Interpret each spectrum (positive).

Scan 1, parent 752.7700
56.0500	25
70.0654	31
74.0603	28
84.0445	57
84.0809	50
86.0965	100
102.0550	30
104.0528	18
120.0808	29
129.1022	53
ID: By mass alone: 129.1022 C6H13N2O+, 120.0808 C8H10N+, 102.0550 C4H8NO2+, 86.0965 C5H12N+, 84.0809 C5H10N+, 84.0445 C4H6NO+, 74.0603 C3H8NO+, 70.0654 C4H8N+, 56.0500 C3H6N+. Often a marker: 120.0808 (phenylalanine immonium), 86.0965 (leucine or isoleucine immonium), 84.0809 (lysine or pipecolate immonium); isomers are possible. Eluted at 263 s.

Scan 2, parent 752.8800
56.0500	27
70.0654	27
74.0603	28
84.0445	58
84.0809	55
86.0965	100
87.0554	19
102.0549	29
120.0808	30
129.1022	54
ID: By mass alone: 129.1022 C6H13N2O+, 120.0808 C8H10N+, 102.0549 C4H8NO2+, 87.0554 C3H7N2O+, 86.0965 C5H12N+, 84.0809 C5H10N+, 84.0445 C4H6NO+, 74.0603 C3H8NO+, 70.0654 C4H8N+, 56.0500 C3H6N+. Often a marker: 120.0808 (phenylalanine immonium), 86.0965 (leucine or isoleucine immonium), 84.0809 (lysine or pipecolate immonium); isomers are possible. Eluted at 264 s.

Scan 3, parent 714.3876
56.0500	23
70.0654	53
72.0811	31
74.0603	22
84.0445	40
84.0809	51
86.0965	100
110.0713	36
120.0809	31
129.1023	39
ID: By mass alone: 129.1023 C6H13N2O+, 120.0809 C8H10N+, 110.0713 C5H8N3+, 86.0965 C5H12N+, 84.0809 C5H10N+, 84.0445 C4H6NO+, 74.0603 C3H8NO+, 72.0811 C4H10N+, 70.0654 C4H8N+, 56.0500 C3H6N+. Often a marker: 120.0809 (phenylalanine immonium), 110.0713 (histidine immonium), 86.0965 (leucine or isoleucine immonium); isomers are possible. Eluted at 264 s.

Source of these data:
Organism: Mus musculus
MS platform: Q Exactive
Extract: methanol-water (1:1)
Material: liver
Method: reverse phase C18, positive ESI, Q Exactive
Data set: ABX 3D Mouse Plates 1-16
Keywords: 3DMouse
